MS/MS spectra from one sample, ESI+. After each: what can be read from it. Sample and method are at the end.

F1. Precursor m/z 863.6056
# Abundant (20-100%)
74.097 / 81.070 [C6H9+] / 95.086 [C7H11+] / 863.608 [precursor]
# Less abundant (5-20%)
69.070 [C5H9+] / 93.070 [C7H9+] / 100.112 / 107.086 [C8H11+] / 109.101 [C8H13+] / 121.101 / 123.117 / 133.101 / 135.117 / 159.117
-> Likely formula C44H88O14 ([M+Na]+, ion C44H88NaO14+). Another ion of the same compound would help confirm this. Estimated probability 0.80. RT = 10.5 min

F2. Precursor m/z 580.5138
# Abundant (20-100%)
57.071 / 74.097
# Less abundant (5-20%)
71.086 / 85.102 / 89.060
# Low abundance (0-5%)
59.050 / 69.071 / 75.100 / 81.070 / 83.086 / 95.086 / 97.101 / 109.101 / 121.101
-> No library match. No confident formula. Low-mass fragments fit 89.060 C4H9O2+, 85.102 C6H13+, 74.097 C4H12N+. RT = 10.6 min

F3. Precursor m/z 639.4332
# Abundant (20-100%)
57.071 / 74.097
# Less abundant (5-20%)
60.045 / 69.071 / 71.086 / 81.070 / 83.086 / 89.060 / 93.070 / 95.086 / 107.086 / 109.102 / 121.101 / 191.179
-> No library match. No confident formula. Low-mass fragments fit 109.102 C8H13+, 107.086 C8H11+, 95.086 C7H11+, 93.070 C7H9+, 89.060 C4H9O2+, 83.086 C6H11+, 81.070 C6H9+, 74.097 C4H12N+, 71.086 C5H11+. Often a marker: 89.060 (polyethylene glycol unit); isomers are possible. RT = 10.6 min

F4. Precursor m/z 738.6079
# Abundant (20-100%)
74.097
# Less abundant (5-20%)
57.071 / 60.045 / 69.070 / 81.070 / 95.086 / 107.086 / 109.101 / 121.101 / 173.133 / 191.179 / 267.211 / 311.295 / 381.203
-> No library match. Formula candidates: C40H84NO10+, score 0.52. If C40H84NO10+: fragment formulas: 311.295 C20H39O2+, 267.211 C20H27+, 191.179 C14H23+, 109.101 C8H13+, 107.086 C8H11+, 95.086 C7H11+, 81.070 C6H9+, 74.097 C4H12N+, 69.070 C5H9+, 60.045 C2H6NO+, 57.071 C4H9+. RT = 10.6 min

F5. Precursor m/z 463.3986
# Abundant (20-100%)
57.071 [C4H9+] / 71.086 [C5H11+] / 85.102 [C6H13+] / 89.060 / 133.086
# Less abundant (5-20%)
69.071 [C5H9+] / 74.097 / 83.086 [C6H11+]
# Low abundance (0-5%)
73.065 [C4H9O+] / 81.070 / 90.063 / 95.086 / 97.101 [C7H13+] / 177.111
-> [M+H]+ of C26H54O6; a weak lead is CCCCCCCCCCCCOCCOCCOCCOCCOCCOCCCC or something close to it. Class: Organooxygen compounds. Estimated probability 0.54. RT = 10.6 min.
Candidates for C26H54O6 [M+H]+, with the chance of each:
- CCCCCCCCCCCCOCCOCCOCCOCCOCCOCCCC, p=54%
- 2-[2-[2-[2-(2-hexadecoxyethoxy)ethoxy]ethoxy]ethoxy]ethanol, CCCCCCCCCCCCCCCCOCCOCCOCCOCCOCCO, p=15%
- CCCCCCCCCCOCCOCCOCCOCCOCCOCCCCCC, p=4%
- not listed, p=27%

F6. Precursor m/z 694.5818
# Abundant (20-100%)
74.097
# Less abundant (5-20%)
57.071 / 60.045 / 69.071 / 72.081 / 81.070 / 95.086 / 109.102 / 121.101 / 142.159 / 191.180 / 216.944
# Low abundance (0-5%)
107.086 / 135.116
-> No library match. Formula candidates: C38H80NO9+, score 0.53. If C38H80NO9+: peaks explained: 191.180 C14H23+, 109.102 C8H13+, 107.086 C8H11+, 95.086 C7H11+, 81.070 C6H9+, 69.071 C5H9+, 57.071 C4H9+. RT = 10.6 min

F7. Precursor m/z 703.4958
# Abundant (20-100%)
703.496 [precursor]
# Less abundant (5-20%)
74.097
# Low abundance (0-5%)
57.071 [C4H9+] / 81.071 [C6H9+] / 95.086 [C7H11+] / 109.101 [C8H13+] / 121.101 / 131.085 / 141.016 [C4H6NaO4+] / 151.061 / 173.133 / 216.795 / 309.279 [C20H37O2+] / 419.225 [C18H36NaO9+]
-> Likely formula C36H72O11 ([M+Na]+, ion C36H72NaO11+). Another ion of the same compound would help confirm this. Estimated probability 0.87. RT = 10.7 min

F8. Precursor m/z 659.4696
# Abundant (20-100%)
659.470 [precursor]
# Low abundance (0-5%)
57.071 [C4H9+] / 69.070 [C5H9+] / 74.097 / 81.070 [C6H9+] / 95.086 [C7H11+] / 109.101 [C8H13+] / 164.859 / 164.877 / 191.180 [C14H23+] / 309.278 [C20H37O2+] / 375.199 [C16H32NaO8+]
-> [M+Na]+ of C34H68O10; a weak lead is CCCCCCCCCCCCCCCCCC(=O)OCCOCCOCCOCCOCCOCCOCCOCCO or something close to it. Class: Fatty Acyls. Another ion of the same compound would help confirm this. Estimated probability 0.69. RT = 10.7 min

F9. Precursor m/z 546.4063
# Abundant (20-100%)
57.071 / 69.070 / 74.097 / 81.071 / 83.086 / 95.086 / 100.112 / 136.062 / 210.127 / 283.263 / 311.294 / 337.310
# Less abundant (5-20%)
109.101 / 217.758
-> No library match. No confident formula. Low-mass fragments fit 109.101 C8H13+, 100.112 C6H14N+, 95.086 C7H11+, 83.086 C6H11+, 74.097 C4H12N+. RT = 10.7 min

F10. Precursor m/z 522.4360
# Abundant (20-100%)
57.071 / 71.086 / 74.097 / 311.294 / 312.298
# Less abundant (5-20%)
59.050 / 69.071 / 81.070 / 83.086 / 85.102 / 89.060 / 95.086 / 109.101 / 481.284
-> Ion formula probably C28H60NO7+. Another ion of the same compound would help confirm this. RT = 10.7 min

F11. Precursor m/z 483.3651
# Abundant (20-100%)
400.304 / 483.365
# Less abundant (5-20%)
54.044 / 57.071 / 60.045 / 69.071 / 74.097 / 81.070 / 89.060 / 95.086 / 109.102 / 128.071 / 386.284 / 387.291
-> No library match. No confident formula. Low-mass fragments fit 128.071 C6H10NO2+, 89.060 C4H9O2+, 81.070 C6H9+, 74.097 C4H12N+. Often a marker: 89.060 (polyethylene glycol unit); isomers are possible. RT = 10.7 min

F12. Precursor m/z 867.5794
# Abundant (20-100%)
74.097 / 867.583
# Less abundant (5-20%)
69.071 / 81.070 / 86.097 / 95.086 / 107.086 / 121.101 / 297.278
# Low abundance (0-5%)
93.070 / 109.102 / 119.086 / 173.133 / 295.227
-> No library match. No confident formula. Low-mass fragments fit 119.086 C9H11+, 109.102 C8H13+, 107.086 C8H11+, 95.086 C7H11+, 93.070 C7H9+, 86.097 C5H12N+, 81.070 C6H9+. Often a marker: 86.097 (leucine or isoleucine immonium); isomers are possible. RT = 10.7 min

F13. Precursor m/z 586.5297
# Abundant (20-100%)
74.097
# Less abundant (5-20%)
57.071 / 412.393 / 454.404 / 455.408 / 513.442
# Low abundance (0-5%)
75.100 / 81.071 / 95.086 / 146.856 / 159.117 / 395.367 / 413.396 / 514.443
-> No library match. Formula candidates: C37H68N3O2+, score 0.54. If C37H68N3O2+: fragment formulas: 513.442 C33H57N2O2+, 454.404 C31H52NO+, 412.393 C29H50N+, 74.097 C4H12N+, 57.071 C4H9+. RT = 10.8 min

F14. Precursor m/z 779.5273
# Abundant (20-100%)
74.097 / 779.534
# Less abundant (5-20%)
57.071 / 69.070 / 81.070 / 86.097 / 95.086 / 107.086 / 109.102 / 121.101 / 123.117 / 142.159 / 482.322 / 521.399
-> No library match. No confident formula. Low-mass fragments fit 142.159 C9H20N+, 109.102 C8H13+, 107.086 C8H11+, 95.086 C7H11+, 86.097 C5H12N+, 81.070 C6H9+, 74.097 C4H12N+. Often a marker: 86.097 (leucine or isoleucine immonium); isomers are possible. RT = 10.8 min

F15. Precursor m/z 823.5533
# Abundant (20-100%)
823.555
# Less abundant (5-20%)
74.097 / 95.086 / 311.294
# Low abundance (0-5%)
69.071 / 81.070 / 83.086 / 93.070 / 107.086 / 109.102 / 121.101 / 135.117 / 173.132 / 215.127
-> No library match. No confident formula. Low-mass fragments fit 109.102 C8H13+, 107.086 C8H11+, 95.086 C7H11+, 83.086 C6H11+, 81.070 C6H9+, 74.097 C4H12N+. RT = 10.8 min

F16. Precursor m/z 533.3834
# Abundant (20-100%)
57.071 [C4H9+] / 74.097 / 177.055 [C10H9O3+]
# Less abundant (5-20%)
59.050 [C3H7O+] / 69.070 [C5H9+] / 71.086 [C5H11+] / 75.100 / 81.070 [C6H9+] / 85.102 [C6H13+] / 89.060 / 95.086 [C7H11+] / 109.101 [C8H13+] / 145.029 [C9H5O2+] / 255.231
-> Ion formula probably C32H53O6+. Estimated probability 0.60. RT = 10.8 min

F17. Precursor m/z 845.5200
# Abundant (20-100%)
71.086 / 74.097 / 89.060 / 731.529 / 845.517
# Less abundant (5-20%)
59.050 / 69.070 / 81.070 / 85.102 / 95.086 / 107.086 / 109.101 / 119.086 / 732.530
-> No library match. No confident formula. Low-mass fragments fit 119.086 C9H11+, 109.101 C8H13+, 107.086 C8H11+, 95.086 C7H11+, 89.060 C4H9O2+, 85.102 C6H13+, 81.070 C6H9+, 69.070 C5H9+. Often a marker: 89.060 (polyethylene glycol unit); isomers are possible. RT = 10.9 min

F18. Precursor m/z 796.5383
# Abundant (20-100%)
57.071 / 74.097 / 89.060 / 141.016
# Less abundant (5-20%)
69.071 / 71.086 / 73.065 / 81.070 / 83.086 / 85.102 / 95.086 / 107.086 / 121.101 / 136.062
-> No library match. No confident formula. Low-mass fragments fit 107.086 C8H11+, 95.086 C7H11+, 89.060 C4H9O2+, 85.102 C6H13+, 83.086 C6H11+, 81.070 C6H9+, 73.065 C4H9O+. Often a marker: 89.060 (polyethylene glycol unit); isomers are possible. RT = 10.9 min

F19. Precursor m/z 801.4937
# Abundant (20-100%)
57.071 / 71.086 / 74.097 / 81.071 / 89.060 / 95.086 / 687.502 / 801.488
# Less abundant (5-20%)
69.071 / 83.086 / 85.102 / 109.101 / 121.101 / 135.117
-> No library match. No confident formula. Low-mass fragments fit 109.101 C8H13+, 95.086 C7H11+, 89.060 C4H9O2+, 85.102 C6H13+. Often a marker: 89.060 (polyethylene glycol unit); isomers are possible. RT = 10.9 min

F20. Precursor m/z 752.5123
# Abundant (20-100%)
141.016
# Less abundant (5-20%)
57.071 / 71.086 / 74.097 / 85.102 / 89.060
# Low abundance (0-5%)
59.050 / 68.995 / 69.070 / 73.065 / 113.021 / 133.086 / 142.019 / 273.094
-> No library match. Formula candidates: C36H75NNaO13+, score 0.11. Low-mass fragments fit 89.060 C4H9O2+, 85.102 C6H13+, 74.097 C4H12N+. Often a marker: 89.060 (polyethylene glycol unit); isomers are possible. RT = 10.9 min

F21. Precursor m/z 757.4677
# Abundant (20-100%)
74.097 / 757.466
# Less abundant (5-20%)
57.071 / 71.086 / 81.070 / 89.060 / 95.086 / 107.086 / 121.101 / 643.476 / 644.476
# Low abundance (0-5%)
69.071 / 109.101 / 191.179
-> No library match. No confident formula. Low-mass fragments fit 109.101 C8H13+, 107.086 C8H11+, 95.086 C7H11+, 89.060 C4H9O2+, 81.070 C6H9+, 74.097 C4H12N+. Often a marker: 89.060 (polyethylene glycol unit); isomers are possible. RT = 10.9 min

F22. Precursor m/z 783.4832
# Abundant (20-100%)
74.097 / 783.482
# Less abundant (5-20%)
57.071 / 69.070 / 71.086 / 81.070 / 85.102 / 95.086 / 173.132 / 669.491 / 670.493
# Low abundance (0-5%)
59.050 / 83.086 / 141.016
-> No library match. No confident formula. Low-mass fragments fit 95.086 C7H11+, 85.102 C6H13+, 83.086 C6H11+, 81.070 C6H9+, 69.070 C5H9+. RT = 10.9 min

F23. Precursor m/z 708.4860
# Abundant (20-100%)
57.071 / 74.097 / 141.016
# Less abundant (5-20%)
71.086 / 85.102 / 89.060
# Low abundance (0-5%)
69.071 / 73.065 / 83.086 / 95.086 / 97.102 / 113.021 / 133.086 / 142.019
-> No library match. No confident formula. Low-mass fragments fit 89.060 C4H9O2+, 85.102 C6H13+. Often a marker: 89.060 (polyethylene glycol unit); isomers are possible. RT = 10.9 min

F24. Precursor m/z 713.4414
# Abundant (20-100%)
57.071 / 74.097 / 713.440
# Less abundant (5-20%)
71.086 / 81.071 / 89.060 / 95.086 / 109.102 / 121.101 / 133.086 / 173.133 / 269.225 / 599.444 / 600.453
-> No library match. No confident formula. Low-mass fragments fit 109.102 C8H13+, 95.086 C7H11+, 89.060 C4H9O2+, 74.097 C4H12N+. Often a marker: 89.060 (polyethylene glycol unit); isomers are possible. RT = 10.9 min

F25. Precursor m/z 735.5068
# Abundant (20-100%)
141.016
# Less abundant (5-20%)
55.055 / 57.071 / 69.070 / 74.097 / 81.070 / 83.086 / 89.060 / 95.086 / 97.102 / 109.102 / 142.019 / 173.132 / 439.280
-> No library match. No confident formula. Low-mass fragments fit 109.102 C8H13+, 97.102 C7H13+, 95.086 C7H11+, 89.060 C4H9O2+, 83.086 C6H11+, 81.070 C6H9+, 74.097 C4H12N+. RT = 10.9 min

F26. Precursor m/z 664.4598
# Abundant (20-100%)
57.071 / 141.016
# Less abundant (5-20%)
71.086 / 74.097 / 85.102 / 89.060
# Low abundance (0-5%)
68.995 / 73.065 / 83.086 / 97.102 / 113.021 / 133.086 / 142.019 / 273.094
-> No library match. No confident formula. Low-mass fragments fit 89.060 C4H9O2+, 85.102 C6H13+. Often a marker: 89.060 (polyethylene glycol unit); isomers are possible. RT = 10.9 min

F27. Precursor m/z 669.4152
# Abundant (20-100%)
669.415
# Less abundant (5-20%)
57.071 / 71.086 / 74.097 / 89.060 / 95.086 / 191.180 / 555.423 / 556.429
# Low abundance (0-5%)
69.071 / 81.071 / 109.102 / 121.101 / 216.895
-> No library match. No confident formula. Low-mass fragments fit 109.102 C8H13+, 95.086 C7H11+, 89.060 C4H9O2+, 74.097 C4H12N+, 71.086 C5H11+. Often a marker: 89.060 (polyethylene glycol unit); isomers are possible. RT = 10.9 min

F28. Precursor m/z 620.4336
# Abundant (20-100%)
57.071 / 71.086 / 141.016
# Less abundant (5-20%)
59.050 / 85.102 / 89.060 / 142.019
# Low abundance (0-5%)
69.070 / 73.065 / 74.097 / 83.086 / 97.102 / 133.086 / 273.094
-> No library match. No confident formula. Low-mass fragments fit 89.060 C4H9O2+, 85.102 C6H13+. Often a marker: 89.060 (polyethylene glycol unit); isomers are possible. RT = 10.9 min

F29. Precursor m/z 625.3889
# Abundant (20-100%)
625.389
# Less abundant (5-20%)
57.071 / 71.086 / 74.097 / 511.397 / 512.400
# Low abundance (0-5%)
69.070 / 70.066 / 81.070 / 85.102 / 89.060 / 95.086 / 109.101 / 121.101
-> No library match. No confident formula. Low-mass fragments fit 109.101 C8H13+, 95.086 C7H11+, 89.060 C4H9O2+, 85.102 C6H13+, 74.097 C4H12N+. Often a marker: 89.060 (polyethylene glycol unit); isomers are possible. RT = 10.9 min

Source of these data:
Source given for the study: environmental samples
Mass spectrometer: Q Exactive HF
Preparation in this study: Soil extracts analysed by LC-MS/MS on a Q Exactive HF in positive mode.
Sample: method: positive mode LC-MS/MS, Q Exactive HF; setting: forest; material: forest soil
Project: Tuebingen Forest Soil Meta-Metabolome
